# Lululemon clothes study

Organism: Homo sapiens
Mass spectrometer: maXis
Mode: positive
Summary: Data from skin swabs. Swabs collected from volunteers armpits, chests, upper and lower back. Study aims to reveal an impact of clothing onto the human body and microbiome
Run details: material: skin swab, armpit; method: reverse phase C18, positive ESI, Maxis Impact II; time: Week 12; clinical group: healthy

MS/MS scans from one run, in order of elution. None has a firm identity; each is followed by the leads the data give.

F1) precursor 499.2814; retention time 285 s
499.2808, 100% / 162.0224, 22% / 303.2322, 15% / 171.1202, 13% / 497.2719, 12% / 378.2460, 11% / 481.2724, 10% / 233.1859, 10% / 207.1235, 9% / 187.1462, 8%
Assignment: Best ion formula, uncertain: C25H43N2O6S+.
Annotated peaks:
  499.2808: precursor
  481.2724: C25H41N2O5S+ loss of H2O
  378.2460: C22H36NO2S+
  233.1859: C11H25N2O3+
  207.1235: C9H19O5+
  171.1202: C10H19S+
  162.0224: C5H8NO3S+
Possible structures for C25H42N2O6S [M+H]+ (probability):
  38% Leukotriene D-3, CCCCCCCCC=CC=CC=CC(SCC(N)C(=O)NCC(=O)O)C(O)CCCC(=O)O
  62% not listed

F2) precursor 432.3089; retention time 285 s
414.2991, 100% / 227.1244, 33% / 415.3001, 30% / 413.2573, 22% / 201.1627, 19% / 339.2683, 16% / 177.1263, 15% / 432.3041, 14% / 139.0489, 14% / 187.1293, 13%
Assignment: Best ion formula, uncertain: C26H42NO4+.
Annotated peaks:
  414.2991: C26H40NO3+ loss of H2O
  339.2683: C24H35O+ loss of C2H7NO3
  201.1627: C15H21+
  177.1263: C12H17O+

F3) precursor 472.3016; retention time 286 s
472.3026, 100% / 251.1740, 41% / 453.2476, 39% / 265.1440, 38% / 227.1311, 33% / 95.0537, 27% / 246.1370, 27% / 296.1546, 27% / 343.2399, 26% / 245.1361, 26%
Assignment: Best ion formula, uncertain: C26H43NNaO5+. This scan alone may not settle the call.
Possible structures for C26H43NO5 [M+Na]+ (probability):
  17% glycodeoxycholic acid, CC(CCC(=O)NCC(=O)O)C1CCC2C3CCC4CC(O)CCC4(C)C3CC(O)C12C
  7% Glycohyodeoxycholic acid, CC(CCC(=O)NCC(=O)O)C1CCC2C3CC(O)C4CC(O)CCC4(C)C3CCC12C
  76% not listed

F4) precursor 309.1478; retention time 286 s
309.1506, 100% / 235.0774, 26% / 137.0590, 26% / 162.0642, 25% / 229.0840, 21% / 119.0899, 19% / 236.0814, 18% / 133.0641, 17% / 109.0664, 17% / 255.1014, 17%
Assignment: Best ion formula, uncertain: C20H21O3+. This scan alone may not settle the call.
Annotated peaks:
  309.1506: precursor
  255.1014: C16H15O3+ loss of C4H6
  235.0774: C16H11O2+ loss of C4H10O
  229.0840: C14H13O3+ loss of C6H8
  137.0590: C8H9O2+
  133.0641: C9H9O+
  109.0664: C7H9O+

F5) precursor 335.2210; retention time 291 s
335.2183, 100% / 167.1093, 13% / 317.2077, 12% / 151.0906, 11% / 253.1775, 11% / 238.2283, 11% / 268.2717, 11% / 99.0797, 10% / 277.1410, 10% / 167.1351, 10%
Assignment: Best ion formula, uncertain: C20H31O4+. This scan alone may not settle the call.

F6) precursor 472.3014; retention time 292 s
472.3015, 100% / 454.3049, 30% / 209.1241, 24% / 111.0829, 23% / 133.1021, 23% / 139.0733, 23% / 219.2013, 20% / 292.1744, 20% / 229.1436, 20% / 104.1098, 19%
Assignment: Best ion formula, uncertain: C26H43NNaO5+. This scan alone may not settle the call.
Annotated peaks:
  472.3015: precursor
  139.0733: C6H12NaO2+
  133.1021: C10H13+
Possible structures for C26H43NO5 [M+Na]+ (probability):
  15% glycodeoxycholic acid, CC(CCC(=O)NCC(=O)O)C1CCC2C3CCC4CC(O)CCC4(C)C3CC(O)C12C
  6% Glycohyodeoxycholic acid, CC(CCC(=O)NCC(=O)O)C1CCC2C3CC(O)C4CC(O)CCC4(C)C3CCC12C
  79% not listed

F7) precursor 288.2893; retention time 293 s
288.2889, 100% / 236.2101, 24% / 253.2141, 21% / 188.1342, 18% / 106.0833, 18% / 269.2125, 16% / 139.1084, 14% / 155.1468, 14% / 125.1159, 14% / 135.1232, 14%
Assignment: Best ion formula, uncertain: C17H38NO2+. This scan alone may not settle the call. Some main peaks are unassigned, so the spectrum may be mixed.

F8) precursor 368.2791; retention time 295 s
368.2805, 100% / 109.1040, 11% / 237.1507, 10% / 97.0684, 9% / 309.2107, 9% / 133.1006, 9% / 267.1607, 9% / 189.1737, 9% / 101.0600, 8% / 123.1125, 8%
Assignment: Best ion formula, uncertain: C21H38NO4+. This scan alone may not settle the call.

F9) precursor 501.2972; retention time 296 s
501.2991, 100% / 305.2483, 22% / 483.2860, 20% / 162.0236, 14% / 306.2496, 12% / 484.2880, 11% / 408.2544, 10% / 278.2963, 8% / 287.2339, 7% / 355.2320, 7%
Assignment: Mass differences fit H2O to 483.2860. No formula scored well. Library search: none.

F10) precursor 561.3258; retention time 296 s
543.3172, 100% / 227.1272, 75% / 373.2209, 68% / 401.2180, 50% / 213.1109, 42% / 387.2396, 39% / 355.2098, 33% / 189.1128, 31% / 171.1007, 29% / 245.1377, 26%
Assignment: Best ion formula, uncertain: C28H49O11+.
Annotated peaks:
  543.3172: C28H47O10+ loss of H2O
  401.2180: C20H33O8+
  387.2396: C20H35O7+
  373.2209: C19H33O7+
  355.2098: C19H31O6+
  245.1377: C12H21O5+
  227.1272: C12H19O4+
  213.1109: C11H17O4+
  189.1128: C9H17O4+
  171.1007: C9H15O3+

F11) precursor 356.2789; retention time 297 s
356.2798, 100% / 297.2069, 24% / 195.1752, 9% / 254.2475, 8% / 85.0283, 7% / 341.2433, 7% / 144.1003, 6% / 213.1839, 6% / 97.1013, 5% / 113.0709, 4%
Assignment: Likely formula C20H37NO4 ([M+H]+, ion C20H38NO4+). Likely class: Fatty Acyls.
Annotated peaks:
  356.2798: precursor
  297.2069: C17H29O4+ loss of C3H9N
  254.2475: C16H32NO+
  213.1839: C13H25O2+
  195.1752: C13H23O+
  144.1003: C7H14NO2+
  97.1013: C7H13+
  85.0283: C4H5O2+

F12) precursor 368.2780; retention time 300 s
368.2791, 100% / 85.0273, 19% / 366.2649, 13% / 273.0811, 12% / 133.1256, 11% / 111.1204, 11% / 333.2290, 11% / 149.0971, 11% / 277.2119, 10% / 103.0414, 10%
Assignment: Best ion formula, uncertain: C21H38NO4+.

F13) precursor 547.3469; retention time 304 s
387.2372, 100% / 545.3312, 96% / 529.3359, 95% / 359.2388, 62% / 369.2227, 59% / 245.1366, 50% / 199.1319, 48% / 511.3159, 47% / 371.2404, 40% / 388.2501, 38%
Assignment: Best ion formula, uncertain: C28H51O10+. This scan alone may not settle the call.

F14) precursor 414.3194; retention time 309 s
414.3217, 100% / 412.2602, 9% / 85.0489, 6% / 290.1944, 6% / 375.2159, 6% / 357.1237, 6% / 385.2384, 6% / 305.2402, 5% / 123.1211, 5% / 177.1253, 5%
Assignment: Best ion formula, uncertain: C23H44NO5+. This scan alone may not settle the call.

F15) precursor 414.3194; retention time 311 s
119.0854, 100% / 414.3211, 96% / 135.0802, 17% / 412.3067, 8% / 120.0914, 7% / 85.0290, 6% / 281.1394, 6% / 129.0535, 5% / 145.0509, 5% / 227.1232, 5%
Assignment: Best ion formula, uncertain: C23H44NO5+.
Annotated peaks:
  414.3211: precursor
  145.0509: C6H9O4+
  135.0802: C9H11O+
  129.0535: C6H9O3+
  119.0854: C9H11+
  85.0290: C4H5O2+

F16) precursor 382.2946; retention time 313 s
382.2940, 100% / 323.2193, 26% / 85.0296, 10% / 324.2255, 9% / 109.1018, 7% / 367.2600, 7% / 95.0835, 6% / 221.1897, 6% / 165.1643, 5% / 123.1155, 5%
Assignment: Best ion formula, uncertain: C22H40NO4+.

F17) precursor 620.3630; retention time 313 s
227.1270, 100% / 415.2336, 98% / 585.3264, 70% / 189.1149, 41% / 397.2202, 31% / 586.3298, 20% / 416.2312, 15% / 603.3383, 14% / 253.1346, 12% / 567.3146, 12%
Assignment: Composition C30H54NO12+; not identified further. This scan alone may not settle the call.
Annotated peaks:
  603.3383: C30H51O12+ loss of NH3
  585.3264: C30H49O11+ loss of H2O + NH3
  567.3146: C30H47O10+ loss of 2 H2O + NH3
  416.2312: C20H34NO8+
  415.2336: C21H35O8+
  397.2202: C21H33O7+
  227.1270: C12H19O4+

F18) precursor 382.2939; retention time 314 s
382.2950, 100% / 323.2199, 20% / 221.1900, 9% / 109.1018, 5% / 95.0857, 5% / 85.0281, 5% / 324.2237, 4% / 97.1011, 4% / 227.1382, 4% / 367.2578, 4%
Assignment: Best ion formula, uncertain: C22H40NO4+. Likely class: Fatty Acyls.
Annotated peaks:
  382.2950: precursor
  323.2199: C19H31O4+ loss of C3H9N
  221.1900: C15H25O+
  109.1018: C8H13+
  97.1011: C7H13+
  95.0857: C7H11+
  85.0281: C4H5O2+

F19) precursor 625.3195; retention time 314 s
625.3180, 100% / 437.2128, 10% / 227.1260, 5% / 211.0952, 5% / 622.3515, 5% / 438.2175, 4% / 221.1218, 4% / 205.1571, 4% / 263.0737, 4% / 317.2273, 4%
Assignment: Best ion formula, uncertain: C30H50NaO12+.

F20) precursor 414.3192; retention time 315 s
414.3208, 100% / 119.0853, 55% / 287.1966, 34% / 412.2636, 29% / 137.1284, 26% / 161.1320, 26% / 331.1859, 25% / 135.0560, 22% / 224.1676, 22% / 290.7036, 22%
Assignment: Best ion formula, uncertain: C23H44NO5+. This scan alone may not settle the call. Some main peaks are unassigned, so the spectrum may be mixed.

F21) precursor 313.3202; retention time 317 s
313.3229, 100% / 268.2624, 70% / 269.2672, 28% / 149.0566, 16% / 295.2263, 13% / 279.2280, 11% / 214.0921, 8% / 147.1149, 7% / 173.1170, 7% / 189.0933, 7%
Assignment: Best ion formula, uncertain: C19H41N2O+. This scan alone may not settle the call.

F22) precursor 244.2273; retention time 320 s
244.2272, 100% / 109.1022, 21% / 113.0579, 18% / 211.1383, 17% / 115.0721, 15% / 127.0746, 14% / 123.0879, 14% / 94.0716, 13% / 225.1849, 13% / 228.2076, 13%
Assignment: Composition C14H30NO2+; not identified further. This scan alone may not settle the call.

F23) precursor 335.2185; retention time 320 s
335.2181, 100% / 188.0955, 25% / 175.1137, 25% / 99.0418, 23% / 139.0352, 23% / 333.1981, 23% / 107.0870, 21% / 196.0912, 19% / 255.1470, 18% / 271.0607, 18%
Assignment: Best ion formula, uncertain: C18H32NaO4+. Another ion of the same compound would help confirm this.

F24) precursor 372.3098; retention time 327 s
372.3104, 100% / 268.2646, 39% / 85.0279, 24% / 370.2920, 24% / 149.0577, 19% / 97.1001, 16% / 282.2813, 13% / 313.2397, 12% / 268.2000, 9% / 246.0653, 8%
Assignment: Best ion formula, uncertain: C21H42NO4+. This scan alone may not settle the call.

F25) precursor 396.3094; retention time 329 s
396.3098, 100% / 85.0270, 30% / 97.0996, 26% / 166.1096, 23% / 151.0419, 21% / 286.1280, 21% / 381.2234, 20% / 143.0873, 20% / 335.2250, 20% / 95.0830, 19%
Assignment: Best ion formula, uncertain: C23H42NO4+. This scan alone may not settle the call. Some main peaks are unassigned, so the spectrum may be mixed.

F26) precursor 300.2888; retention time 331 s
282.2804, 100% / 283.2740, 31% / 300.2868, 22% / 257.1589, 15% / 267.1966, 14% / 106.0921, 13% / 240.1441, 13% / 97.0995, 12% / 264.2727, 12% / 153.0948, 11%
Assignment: Composition C18H38NO2+; not identified further.

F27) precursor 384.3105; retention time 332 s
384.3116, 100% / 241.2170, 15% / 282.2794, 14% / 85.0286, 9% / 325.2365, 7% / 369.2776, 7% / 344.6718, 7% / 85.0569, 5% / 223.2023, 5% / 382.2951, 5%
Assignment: Best ion formula, uncertain: C22H42NO4+.

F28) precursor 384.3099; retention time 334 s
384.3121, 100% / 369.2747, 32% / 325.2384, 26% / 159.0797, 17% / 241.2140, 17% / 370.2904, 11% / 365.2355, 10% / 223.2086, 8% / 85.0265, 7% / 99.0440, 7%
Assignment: Best ion formula, uncertain: C22H42NO4+. This scan alone may not settle the call.

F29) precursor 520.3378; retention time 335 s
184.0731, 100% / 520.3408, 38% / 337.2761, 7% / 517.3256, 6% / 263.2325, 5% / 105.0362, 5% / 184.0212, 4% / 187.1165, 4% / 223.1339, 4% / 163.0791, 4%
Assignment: A weak lead: LPC 18:2, C26H50NO7P, [M+H]+.
Annotated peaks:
  520.3408: precursor
  337.2761: C21H37O3+
  184.0731: C5H15NO4P+

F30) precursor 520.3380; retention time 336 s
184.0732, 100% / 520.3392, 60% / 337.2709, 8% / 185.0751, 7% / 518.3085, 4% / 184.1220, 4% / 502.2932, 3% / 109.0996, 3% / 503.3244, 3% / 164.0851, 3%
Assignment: A weak lead: LPC 18:2, C26H50NO7P, [M+H]+.
Annotated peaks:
  520.3392: precursor
  337.2709: C21H37O3+
  184.0732: C5H15NO4P+
